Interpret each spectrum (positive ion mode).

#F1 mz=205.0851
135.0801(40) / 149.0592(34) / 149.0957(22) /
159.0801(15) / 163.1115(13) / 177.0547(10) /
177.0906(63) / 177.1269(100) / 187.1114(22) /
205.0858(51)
Tentative composition C12H13O3+. Confidence 0.71. Observed at 8.1 min.
Peaks:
205.0858: C12H13O3+ precursor
177.0906: C11H13O2+ (loss of CO)
177.0547: C10H9O3+ (loss of C2H4)
159.0801: C11H11O+ (loss of CH2O2)
149.0957: C10H13O+ (loss of C2O2)
149.0592: C9H9O2+ (loss of C3H4O)
135.0801: C9H11O+ (loss of C3H2O2)

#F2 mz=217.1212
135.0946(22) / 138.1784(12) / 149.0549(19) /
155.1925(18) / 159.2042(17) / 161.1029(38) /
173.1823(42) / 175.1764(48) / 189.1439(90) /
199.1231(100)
The ion is C14H17O2+. A better scan would help confirm this. Some main peaks are unassigned, so the spectrum may be mixed. Observed at 8.1 min.

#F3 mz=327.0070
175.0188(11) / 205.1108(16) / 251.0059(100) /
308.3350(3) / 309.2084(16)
The ion is C9H19Cl3O4P+. A better scan would help confirm this. Some main peaks are unassigned, so the spectrum may be mixed. Observed at 8.2 min.

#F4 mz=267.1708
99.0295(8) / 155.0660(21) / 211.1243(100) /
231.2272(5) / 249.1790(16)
Tentative formulas, best first: C12H28O4P+ (score 0.23, explains 32%). Observed at 8.2 min.

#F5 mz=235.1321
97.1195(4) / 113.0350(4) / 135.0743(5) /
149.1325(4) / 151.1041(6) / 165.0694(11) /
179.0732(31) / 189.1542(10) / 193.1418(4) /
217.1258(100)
Tentative composition C14H19O3+. Some main peaks are unassigned, so the spectrum may be mixed. Observed at 8.5 min.

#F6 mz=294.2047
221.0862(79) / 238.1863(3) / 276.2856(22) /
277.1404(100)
The ion is C17H28NO3+. A better scan would help confirm this. Some main peaks are unassigned, so the spectrum may be mixed. Observed at 8.5 min.

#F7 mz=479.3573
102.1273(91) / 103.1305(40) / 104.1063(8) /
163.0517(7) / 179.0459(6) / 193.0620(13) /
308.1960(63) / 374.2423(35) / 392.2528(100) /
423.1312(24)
Low-mass fragments fit 104.1063 C5H14NO+, 102.1273 C6H16N+. Tentative formulas, best first: C26H47N4O4+ (score 0.11, explains 55%). Observed at 8.5 min.

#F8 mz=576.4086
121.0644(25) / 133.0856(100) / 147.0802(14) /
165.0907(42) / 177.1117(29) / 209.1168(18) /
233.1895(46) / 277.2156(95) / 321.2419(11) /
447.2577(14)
Tentatively Anapoe-X-114, CC(C)(C)CC(C)(C)c1ccc(OCCOCCOCCOCCOCCOCCOCCOCCO)cc1 (C30H54O9, [M+NH4]+). Class: Benzene and substituted derivatives. Confidence 0.61. Observed at 8.6 min.
Peaks:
447.2577: C22H39O9+
277.2156: C18H29O2+
233.1895: C16H25O+
209.1168: C12H17O3+
177.1117: C8H17O4+
165.0907: C10H13O2+
147.0802: C10H11O+
133.0856: C6H13O3+
121.0644: C8H9O+
Ranked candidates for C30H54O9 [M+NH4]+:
Anapoe-X-114, CC(C)(C)CC(C)(C)c1ccc(OCCOCCOCCOCCOCCOCCOCCOCCO)cc1: 61%
not listed: 39%

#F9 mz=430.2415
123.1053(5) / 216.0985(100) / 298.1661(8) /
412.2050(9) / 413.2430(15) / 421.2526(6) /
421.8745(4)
The ion is C21H36NO8+. A better scan would help confirm this. Confidence 0.97. Observed at 8.6 min.

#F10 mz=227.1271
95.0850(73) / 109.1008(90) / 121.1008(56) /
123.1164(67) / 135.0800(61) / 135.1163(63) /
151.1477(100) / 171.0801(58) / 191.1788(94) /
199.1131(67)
Tentative composition C12H19O4+. The call may need more than this one scan. Confidence 0.74. Observed at 8.6 min.
Peaks:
135.1163: C10H15+ (loss of C2H4O4)
135.0800: C9H11O+ (loss of C3H8O3)
123.1164: C9H15+
121.1008: C9H13+
109.1008: C8H13+
95.0850: C7H11+

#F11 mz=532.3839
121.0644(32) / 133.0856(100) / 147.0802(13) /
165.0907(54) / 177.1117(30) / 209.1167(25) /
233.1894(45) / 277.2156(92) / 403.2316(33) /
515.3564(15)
[M+NH4]+ of C28H50O8, probably CC(C)(C)CC(C)(C)c1ccc(OCCOCCOCCOCCOCCOCCOCCO)cc1. Class: Benzene and substituted derivatives. Confidence 0.74. Observed at 8.7 min.
Peaks:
515.3564: C28H51O8+ (loss of NH3)
403.2316: C20H35O8+ (piece *c1ccc(OCCOCCOCCOCCOCCOCCOCCO)cc1)
277.2156: C18H29O2+ (piece *CCOCCOc1ccc(C(C)(C)CC(C)(C)C)cc1)
233.1894: C16H25O+ (piece *CCOc1ccc(C(C)(C)CC(C)(C)C)cc1)
209.1167: C12H17O3+
165.0907: C10H13O2+
147.0802: C10H11O+
121.0644: C8H9O+
Ranked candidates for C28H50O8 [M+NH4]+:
CC(C)(C)CC(C)(C)c1ccc(OCCOCCOCCOCCOCCOCCOCCO)cc1: 74%
not listed: 26%

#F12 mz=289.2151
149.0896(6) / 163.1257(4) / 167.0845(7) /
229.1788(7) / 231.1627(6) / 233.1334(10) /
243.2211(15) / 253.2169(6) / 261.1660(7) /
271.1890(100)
The ion is C19H29O2+. A better scan would help confirm this. Some main peaks are unassigned, so the spectrum may be mixed. Observed at 8.8 min.

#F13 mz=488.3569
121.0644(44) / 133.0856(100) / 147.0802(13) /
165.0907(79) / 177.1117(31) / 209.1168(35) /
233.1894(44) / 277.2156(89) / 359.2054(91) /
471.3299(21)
[M+NH4]+ of C26H46O7, probably CC(C)(C)CC(C)(C)c1ccc(OCCOCCOCCOCCOCCOCCO)cc1. Class: Benzene and substituted derivatives. Confidence 0.73. Observed at 8.8 min.
Peaks:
471.3299: C26H47O7+ (loss of NH3)
359.2054: C18H31O7+ (piece *c1ccc(OCCOCCOCCOCCOCCOCCO)cc1)
233.1894: C16H25O+ (piece *CCOc1ccc(C(C)(C)CC(C)(C)C)cc1)
209.1168: C12H17O3+
165.0907: C10H13O2+
147.0802: C10H11O+
121.0644: C8H9O+
Ranked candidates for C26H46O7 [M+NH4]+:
CC(C)(C)CC(C)(C)c1ccc(OCCOCCOCCOCCOCCOCCO)cc1: 73%
not listed: 27%

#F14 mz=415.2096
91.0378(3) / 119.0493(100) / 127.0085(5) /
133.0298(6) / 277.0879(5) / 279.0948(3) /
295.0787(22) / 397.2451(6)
Tentative composition C24H31O6+. Confidence 0.73. Observed at 8.9 min.
Peaks:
119.0493: C8H7O+
Ranked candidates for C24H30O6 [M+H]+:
Cc1cccc(C(=O)OOC(C)(C)CCC(C)(C)OOC(=O)c2cccc(C)c2)c1: 16%
not listed: 84%

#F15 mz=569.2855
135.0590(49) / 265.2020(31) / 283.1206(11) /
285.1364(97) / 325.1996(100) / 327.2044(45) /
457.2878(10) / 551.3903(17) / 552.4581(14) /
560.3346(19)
Tentative composition C36H41O6+. A better scan would help confirm this. Some main peaks are unassigned, so the spectrum may be mixed. Observed at 9.1 min.

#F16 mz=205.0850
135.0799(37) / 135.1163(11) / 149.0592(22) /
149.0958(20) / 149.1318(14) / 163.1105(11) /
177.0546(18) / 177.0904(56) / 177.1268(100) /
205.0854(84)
Tentative composition C12H13O3+. Confidence 0.71. Observed at 9.1 min.
Peaks:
205.0854: C12H13O3+ precursor
177.0904: C11H13O2+ (loss of CO)
177.0546: C10H9O3+ (loss of C2H4)
149.0958: C10H13O+ (loss of C2O2)
149.0592: C9H9O2+ (loss of C3H4O)
135.0799: C9H11O+ (loss of C3H2O2)

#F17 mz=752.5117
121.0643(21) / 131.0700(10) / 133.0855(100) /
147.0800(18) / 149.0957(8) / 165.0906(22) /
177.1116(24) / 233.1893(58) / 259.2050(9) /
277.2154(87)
[M+NH4]+ of C38H70O13; a weak lead is CC(C)(C)CC(C)(C)c1ccc(OCCOCCOCCOCCOCCOCCOCCOCCOCCOCCOCCOCCO)cc1 or something close to it. Confidence 0.51. Observed at 9.1 min.
Peaks:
277.2154: C18H29O2+
259.2050: C18H27O+
233.1893: C16H25O+
177.1116: C8H17O4+
165.0906: C10H13O2+
149.0957: C10H13O+
147.0800: C10H11O+
133.0855: C6H13O3+
131.0700: C6H11O3+
121.0643: C8H9O+
Ranked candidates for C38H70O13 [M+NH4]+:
CC(C)(C)CC(C)(C)c1ccc(OCCOCCOCCOCCOCCOCCOCCOCCOCCOCCOCCOCCO)cc1: 25%
CCCCCCCCc1ccc(OCCOCCOCCOCCOCCOCCOCCOCCOCCOCCOCCOCCO)cc1: 17%
not listed: 58%

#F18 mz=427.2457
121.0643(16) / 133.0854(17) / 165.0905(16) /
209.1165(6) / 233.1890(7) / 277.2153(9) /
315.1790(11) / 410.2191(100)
Mass differences fit NH3 to 410.2191. Low-mass fragments fit 133.0854 C6H13O3+, 121.0643 C8H9O+. Observed at 9.1 min.

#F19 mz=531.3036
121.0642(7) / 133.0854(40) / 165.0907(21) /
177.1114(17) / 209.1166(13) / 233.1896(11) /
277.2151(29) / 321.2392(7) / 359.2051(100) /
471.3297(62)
Low-mass fragments fit 165.0907 C10H13O2+, 133.0854 C6H13O3+, 121.0642 C8H9O+. Observed at 9.2 min.

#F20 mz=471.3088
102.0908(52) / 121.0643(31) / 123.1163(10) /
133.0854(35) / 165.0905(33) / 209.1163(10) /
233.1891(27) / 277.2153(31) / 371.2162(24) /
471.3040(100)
Low-mass fragments fit 133.0854 C6H13O3+, 123.1163 C9H15+, 121.0643 C8H9O+, 102.0908 C5H12NO+. Observed at 9.3 min.

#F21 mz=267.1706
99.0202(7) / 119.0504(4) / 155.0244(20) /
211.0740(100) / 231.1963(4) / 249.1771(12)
The ion is C12H28O4P+. A better scan would help confirm this. Some main peaks are unassigned, so the spectrum may be mixed. Observed at 9.3 min.

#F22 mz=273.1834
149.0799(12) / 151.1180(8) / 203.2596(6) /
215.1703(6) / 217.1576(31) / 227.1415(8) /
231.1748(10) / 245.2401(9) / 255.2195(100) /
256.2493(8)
The ion is C18H25O2+. A better scan would help confirm this. Some main peaks are unassigned, so the spectrum may be mixed. Observed at 9.3 min.

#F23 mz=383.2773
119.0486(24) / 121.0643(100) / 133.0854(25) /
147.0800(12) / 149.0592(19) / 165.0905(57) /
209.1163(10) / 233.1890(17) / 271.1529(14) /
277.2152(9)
[M+H]+ of C22H38O5, probably Triton X-45(n=4), CC(C)(C)CC(C)(C)c1ccc(OCCOCCOCCOCCO)cc1. Class: Benzene and substituted derivatives. Confidence 0.73. Observed at 9.3 min.
Peaks:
277.2152: C18H29O2+ (piece *CCOCCOc1ccc(C(C)(C)CC(C)(C)C)cc1)
271.1529: C14H23O5+ (piece *c1ccc(OCCOCCOCCOCCO)cc1)
233.1890: C16H25O+ (piece *CCOc1ccc(C(C)(C)CC(C)(C)C)cc1)
209.1163: C12H17O3+
165.0905: C10H13O2+
149.0592: C9H9O2+
147.0800: C10H11O+
121.0643: C8H9O+
119.0486: C8H7O+
Ranked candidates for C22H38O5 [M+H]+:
Triton X-45(n=4), CC(C)(C)CC(C)(C)c1ccc(OCCOCCOCCOCCO)cc1: 73%
not listed: 27%

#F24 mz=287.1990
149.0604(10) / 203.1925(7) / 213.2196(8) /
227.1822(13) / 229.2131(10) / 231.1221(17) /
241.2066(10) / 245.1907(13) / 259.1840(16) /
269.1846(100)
Tentative composition C19H27O2+. Observed at 9.4 min.

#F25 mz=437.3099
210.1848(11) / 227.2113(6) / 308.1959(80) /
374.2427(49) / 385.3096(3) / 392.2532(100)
Tentative composition C23H41N4O4+. Confidence 0.54. Observed at 9.4 min.
Peaks:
392.2532: C21H34N3O4+ (loss of C2H7N)
374.2427: C21H32N3O3+ (loss of C2H9NO)
308.1959: C16H26N3O3+
227.2113: C13H27N2O+
210.1848: C13H24NO+

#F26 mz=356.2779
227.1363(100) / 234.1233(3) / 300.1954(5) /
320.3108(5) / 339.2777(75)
The ion is C20H38NO4+. A better scan would help confirm this. Some main peaks are unassigned, so the spectrum may be mixed. Observed at 9.5 min.

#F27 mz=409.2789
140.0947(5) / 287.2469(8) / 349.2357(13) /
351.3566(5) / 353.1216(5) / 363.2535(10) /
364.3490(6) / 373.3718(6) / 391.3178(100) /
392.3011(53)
Tentative composition C21H37N4O4+. This ion alone may not settle the call. Some main peaks are unassigned, so the spectrum may be mixed. Observed at 9.5 min.

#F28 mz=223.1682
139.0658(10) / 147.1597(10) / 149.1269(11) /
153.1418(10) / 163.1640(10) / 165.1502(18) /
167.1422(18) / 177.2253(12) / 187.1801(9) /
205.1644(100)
The ion is C14H23O2+. A better scan would help confirm this. Some main peaks are unassigned, so the spectrum may be mixed. Observed at 9.5 min.

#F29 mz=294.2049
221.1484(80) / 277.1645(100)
Tentative composition C17H28NO3+. Some main peaks are unassigned, so the spectrum may be mixed. Observed at 9.6 min.

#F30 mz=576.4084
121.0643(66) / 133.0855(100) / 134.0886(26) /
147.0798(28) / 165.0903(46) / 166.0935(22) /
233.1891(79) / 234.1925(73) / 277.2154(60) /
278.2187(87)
[M+NH4]+ of C30H54O9; a weak lead is Anapoe-X-114, CC(C)(C)CC(C)(C)c1ccc(OCCOCCOCCOCCOCCOCCOCCOCCO)cc1 or something close to it. Confidence 0.51. Observed at 9.6 min.
Peaks:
277.2154: C18H29O2+
233.1891: C16H25O+
165.0903: C10H13O2+
147.0798: C10H11O+
133.0855: C6H13O3+
121.0643: C8H9O+
Ranked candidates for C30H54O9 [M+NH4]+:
Anapoe-X-114, CC(C)(C)CC(C)(C)c1ccc(OCCOCCOCCOCCOCCOCCOCCOCCO)cc1: 28%
CCCCCCCCc1ccc(OCCOCCOCCOCCOCCOCCOCCOCCO)cc1: 8%
not listed: 64%

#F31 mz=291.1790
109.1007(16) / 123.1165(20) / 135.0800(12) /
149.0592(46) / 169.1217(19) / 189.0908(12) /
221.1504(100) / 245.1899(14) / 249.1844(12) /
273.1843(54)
Low-mass fragments fit 169.1217 C10H17O2+, 135.0800 C9H11O+, 123.1165 C9H15+, 109.1007 C8H13+. Observed at 9.6 min.

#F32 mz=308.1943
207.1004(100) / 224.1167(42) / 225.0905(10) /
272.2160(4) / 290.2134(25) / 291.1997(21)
Ion C16H26N3O3+, likely [M+H]+ of C16H25N3O3; structure open. A better scan would help confirm this. Confidence 0.91. Observed at 9.7 min.
Peaks:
224.1167: C14H14N3+ (loss of C2H12O3)
207.1004: C12H15O3+

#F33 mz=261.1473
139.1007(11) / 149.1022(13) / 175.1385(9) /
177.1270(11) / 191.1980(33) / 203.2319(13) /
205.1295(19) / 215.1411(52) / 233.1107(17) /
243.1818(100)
The ion is C16H21O3+. A better scan would help confirm this. Some main peaks are unassigned, so the spectrum may be mixed. Observed at 9.7 min.

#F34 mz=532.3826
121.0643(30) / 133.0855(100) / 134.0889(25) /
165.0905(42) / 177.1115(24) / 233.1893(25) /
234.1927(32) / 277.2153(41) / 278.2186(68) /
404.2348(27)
[M+NH4]+ of C28H50O8; a weak lead is CC(C)(C)CC(C)(C)c1ccc(OCCOCCOCCOCCOCCOCCOCCO)cc1 or something close to it. Class: Benzene and substituted derivatives. Confidence 0.52. Observed at 9.8 min.
Peaks:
277.2153: C18H29O2+
233.1893: C16H25O+
165.0905: C10H13O2+
121.0643: C8H9O+
Ranked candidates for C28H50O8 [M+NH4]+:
CC(C)(C)CC(C)(C)c1ccc(OCCOCCOCCOCCOCCOCCOCCO)cc1: 42%
CCCCCC(C)(C)c1ccc(OCCOCCOCCOCCOCCOCCOCCO)cc1: 3%
not listed: 55%

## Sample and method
Organism or sample type: Homo sapiens
Acquired on: LTQ Orbitrap Velos
Treatment: icMERS-CoV infection
Method: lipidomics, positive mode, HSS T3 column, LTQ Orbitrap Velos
Extract: MPLEx chloroform phase (lipids)
Time: 24 h
Material: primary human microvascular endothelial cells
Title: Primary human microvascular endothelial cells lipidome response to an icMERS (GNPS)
Keywords: omics, lipidomics, MERS-CoV
